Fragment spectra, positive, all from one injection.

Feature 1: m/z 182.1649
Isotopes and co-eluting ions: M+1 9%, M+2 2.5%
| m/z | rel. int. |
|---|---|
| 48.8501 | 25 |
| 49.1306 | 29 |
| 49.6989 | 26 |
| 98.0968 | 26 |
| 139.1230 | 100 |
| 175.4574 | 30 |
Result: Composition C10H20N3+; not identified further. It comes off at 11.2 min. CE 50.
Annotated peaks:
  98.0968 C6H12N+ (loss of C4H8N2)
  139.1230 C8H15N2+ (loss of C2H5N)

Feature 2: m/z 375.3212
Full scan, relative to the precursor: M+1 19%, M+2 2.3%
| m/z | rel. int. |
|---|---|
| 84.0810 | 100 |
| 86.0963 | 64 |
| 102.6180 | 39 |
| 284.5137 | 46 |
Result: Best ion formula, uncertain: C20H43N2O4+. It comes off at 11.2 min. CE 50.
Annotated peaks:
  84.0810 C5H10N+
  86.0963 C5H12N+

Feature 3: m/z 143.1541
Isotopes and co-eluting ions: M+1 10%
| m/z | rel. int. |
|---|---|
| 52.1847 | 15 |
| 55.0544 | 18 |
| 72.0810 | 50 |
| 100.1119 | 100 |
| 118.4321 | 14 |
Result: Composition C8H19N2+; not identified further. It comes off at 11.2 min. CE 50.
Annotated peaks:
  55.0544 C4H7+ (loss of C4H12N2)
  72.0810 C4H10N+ (loss of C4H9N)
  100.1119 C6H14N+ (loss of C2H5N)

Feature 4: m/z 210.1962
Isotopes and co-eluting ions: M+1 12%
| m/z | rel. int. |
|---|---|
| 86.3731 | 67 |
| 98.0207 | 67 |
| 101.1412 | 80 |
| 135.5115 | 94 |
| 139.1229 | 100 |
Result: Best ion formula, uncertain: C12H24N3+. This scan alone may not settle the call. Some main peaks are unassigned, so the spectrum may be mixed. It comes off at 11.2 min. CE 50.

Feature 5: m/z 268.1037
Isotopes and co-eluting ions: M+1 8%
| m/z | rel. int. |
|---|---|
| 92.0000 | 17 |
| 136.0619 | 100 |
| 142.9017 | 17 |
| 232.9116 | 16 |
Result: Best ion formula, uncertain: C10H14N5O4+. It comes off at 11.2 min. CE 50.
Candidates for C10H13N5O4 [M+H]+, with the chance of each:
  0.15 2-(hydroxymethyl)-5-(2-imino-1H-purin-9-yl)oxolane-3,4-diol, N=c1nc2c(c[nH]1)ncn2C1OC(CO)C(O)C1O
  0.85 none of these
Annotated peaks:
  92.0000 C4N2O+•
  136.0619 C5H6N5+

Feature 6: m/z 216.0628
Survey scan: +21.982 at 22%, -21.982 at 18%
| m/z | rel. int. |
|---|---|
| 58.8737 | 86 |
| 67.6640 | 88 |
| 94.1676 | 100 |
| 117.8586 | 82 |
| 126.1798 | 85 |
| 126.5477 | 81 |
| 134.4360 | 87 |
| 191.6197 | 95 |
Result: Best ion formula, uncertain: C5H15NO6P+. This scan alone may not settle the call. Some main peaks are unassigned, so the spectrum may be mixed. It comes off at 11.2 min. CE 50.

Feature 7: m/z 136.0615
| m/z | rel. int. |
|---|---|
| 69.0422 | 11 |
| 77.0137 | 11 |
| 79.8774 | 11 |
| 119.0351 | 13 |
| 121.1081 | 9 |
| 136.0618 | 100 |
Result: Composition C5H6N5+; not identified further. Possibly formed in the source. It comes off at 11.2 min. CE 50.

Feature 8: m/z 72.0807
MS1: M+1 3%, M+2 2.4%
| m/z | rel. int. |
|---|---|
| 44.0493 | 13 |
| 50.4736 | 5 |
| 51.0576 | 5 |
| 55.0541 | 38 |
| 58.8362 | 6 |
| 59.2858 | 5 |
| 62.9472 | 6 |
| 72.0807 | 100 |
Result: Likely formula C4H9N ([M+H]+, ion C4H10N+). It comes off at 11.2 min. CE 50.
Candidates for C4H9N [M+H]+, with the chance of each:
  0.18 Pyrrolidine, C1CCNC1
  0.04 N-methylprop-1-en-2-amine, C=C(C)NC
  0.03 but-1-en-2-amine, C=C(N)CC
  0.75 none of these
Annotated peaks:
  44.0493 C2H6N+ (loss of C2H4)
  55.0541 C4H7+ (loss of NH3)
  72.0807 C4H10N+ precursor

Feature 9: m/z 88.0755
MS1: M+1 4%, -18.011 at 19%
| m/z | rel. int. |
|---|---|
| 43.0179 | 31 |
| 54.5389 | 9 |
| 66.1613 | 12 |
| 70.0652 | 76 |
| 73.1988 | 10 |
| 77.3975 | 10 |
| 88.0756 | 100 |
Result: Likely formula C4H9NO ([M+H]+, ion C4H10NO+). It comes off at 11.2 min. CE 50.
Candidates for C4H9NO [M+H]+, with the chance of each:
  0.24 Dimethylacetamide, CC(=O)N(C)C
  0.07 3-aminobutan-2-one, CC(=O)C(C)N
  0.04 pyrrolidin-3-ol, OC1CCNC1
  0.03 2-(1-Aziridinyl)ethanol, OCCN1CC1
  0.62 none of these
Annotated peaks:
  43.0179 C2H3O+ (loss of C2H7N)
  70.0652 C4H8N+ (loss of H2O)
  88.0756 C4H10NO+ precursor

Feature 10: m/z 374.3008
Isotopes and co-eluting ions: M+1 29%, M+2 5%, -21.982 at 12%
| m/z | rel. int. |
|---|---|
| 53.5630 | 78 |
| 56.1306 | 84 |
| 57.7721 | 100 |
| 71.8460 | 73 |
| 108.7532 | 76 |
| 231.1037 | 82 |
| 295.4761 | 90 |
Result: Best ion formula, uncertain: C19H40N3O4+. This scan alone may not settle the call. Some main peaks are unassigned, so the spectrum may be mixed. It comes off at 11.2 min. CE 50.

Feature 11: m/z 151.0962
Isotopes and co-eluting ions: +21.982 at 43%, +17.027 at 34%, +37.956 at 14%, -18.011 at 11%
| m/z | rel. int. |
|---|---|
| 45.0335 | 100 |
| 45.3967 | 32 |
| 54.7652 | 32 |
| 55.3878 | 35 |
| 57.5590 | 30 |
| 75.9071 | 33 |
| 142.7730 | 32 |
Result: Composition C6H15O4+; not identified further. This scan alone may not settle the call. Some main peaks are unassigned, so the spectrum may be mixed. It comes off at 11.2 min. CE 50.

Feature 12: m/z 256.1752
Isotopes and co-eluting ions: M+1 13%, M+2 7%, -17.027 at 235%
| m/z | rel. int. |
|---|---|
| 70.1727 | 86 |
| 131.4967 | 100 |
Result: Composition C10H26NO6+; not identified further. This ion alone may not settle the call. Some main peaks are unassigned, so the spectrum may be mixed. It comes off at 11.2 min. CE 50.

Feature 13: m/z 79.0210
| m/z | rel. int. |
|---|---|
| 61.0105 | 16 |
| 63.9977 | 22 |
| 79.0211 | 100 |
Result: [M+H]+ of C2H6OS, probably Dimethyl sulfoxide, C[S+](C)[O-]. It comes off at 11.2 min. CE 50.
Candidates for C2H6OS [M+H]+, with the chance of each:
  0.90 Dimethyl sulfoxide, C[S+](C)[O-]
  0.10 none of these
Annotated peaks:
  61.0105 C2H5S+ (loss of H2O)
  79.0211 C2H7OS+ precursor

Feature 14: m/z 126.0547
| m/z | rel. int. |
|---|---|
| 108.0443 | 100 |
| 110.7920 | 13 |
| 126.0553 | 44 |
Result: Likely formula C6H7NO2 ([M+H]+, ion C6H8NO2+). This scan alone may not settle the call. The spectrum may be mixed. It comes off at 11.2 min. CE 50.
Annotated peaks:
  108.0443 C6H6NO+ (loss of H2O)
  126.0553 C6H8NO2+ precursor

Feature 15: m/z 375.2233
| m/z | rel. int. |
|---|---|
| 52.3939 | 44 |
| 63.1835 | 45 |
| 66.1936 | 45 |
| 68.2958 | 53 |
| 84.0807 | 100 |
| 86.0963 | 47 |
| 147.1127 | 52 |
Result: Tentatively aspartylleucyllysine, CC(C)CC(NC(=O)C(N)CC(=O)O)C(=O)NC(CCCCN)C(=O)O or a related isomer (C16H30N4O6, [M+H]+). Class: Polypeptides. The spectrum may be mixed. It comes off at 11.2 min. CE 50.
Annotated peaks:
  84.0807 C5H10N+
  86.0963 C5H12N+
  147.1127 C6H15N2O2+

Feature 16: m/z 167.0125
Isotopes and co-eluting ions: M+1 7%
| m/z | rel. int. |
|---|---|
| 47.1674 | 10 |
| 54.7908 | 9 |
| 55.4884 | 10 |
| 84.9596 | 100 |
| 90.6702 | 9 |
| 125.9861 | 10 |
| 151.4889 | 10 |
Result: Reads as calcium adduct ion (CaC5H7N2O2+). This scan alone may not settle the call. It comes off at 11.2 min. CE 50.

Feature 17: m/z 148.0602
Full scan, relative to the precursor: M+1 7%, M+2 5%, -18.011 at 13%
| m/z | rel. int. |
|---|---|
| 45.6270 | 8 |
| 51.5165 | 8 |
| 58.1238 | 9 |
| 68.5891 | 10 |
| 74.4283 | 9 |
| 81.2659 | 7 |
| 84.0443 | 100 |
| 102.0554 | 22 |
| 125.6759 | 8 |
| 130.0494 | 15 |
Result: Best structure, with high confidence: glutamic acid, NC(CCC(=O)O)C(=O)O (C5H9NO4, [M+H]+). Class: Carboxylic acids and derivatives. It comes off at 11.2 min. CE 50.
Candidates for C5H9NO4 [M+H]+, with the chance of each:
  0.94 glutamic acid, NC(CCC(=O)O)C(=O)O
  0.06 none of these
Annotated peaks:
  84.0443 C4H6NO+ (loss of CH2O2 + H2O)
  102.0554 C4H8NO2+ (loss of CH2O2)
  130.0494 C5H8NO3+ (loss of H2O)

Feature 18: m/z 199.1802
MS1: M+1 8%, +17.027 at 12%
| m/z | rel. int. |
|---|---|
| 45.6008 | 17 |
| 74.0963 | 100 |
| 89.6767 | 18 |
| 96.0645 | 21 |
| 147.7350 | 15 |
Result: Likely formula C11H22N2O ([M+H]+, ion C11H23N2O+). This scan alone may not settle the call. It comes off at 11.2 min. CE 50.
Annotated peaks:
  74.0963 C4H12N+

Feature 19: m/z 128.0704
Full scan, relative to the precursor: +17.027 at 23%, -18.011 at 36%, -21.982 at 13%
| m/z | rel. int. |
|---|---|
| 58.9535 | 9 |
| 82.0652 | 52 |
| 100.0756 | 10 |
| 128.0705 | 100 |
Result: Likely formula C6H9NO2 ([M+H]+, ion C6H10NO2+). Class: Carboxylic acids and derivatives. It comes off at 11.2 min. CE 50.
Annotated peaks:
  82.0652 C5H8N+ (loss of CH2O2)
  100.0756 C5H10NO+ (loss of CO)
  128.0705 C6H10NO2+ precursor

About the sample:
Source: Homo sapiens (uninfected)
Mass spectrometer: Thermo Orbitrap Exploris 240
Material: red blood cells
Time: 12 h
Health: uninfected
Dose: 41 µM
This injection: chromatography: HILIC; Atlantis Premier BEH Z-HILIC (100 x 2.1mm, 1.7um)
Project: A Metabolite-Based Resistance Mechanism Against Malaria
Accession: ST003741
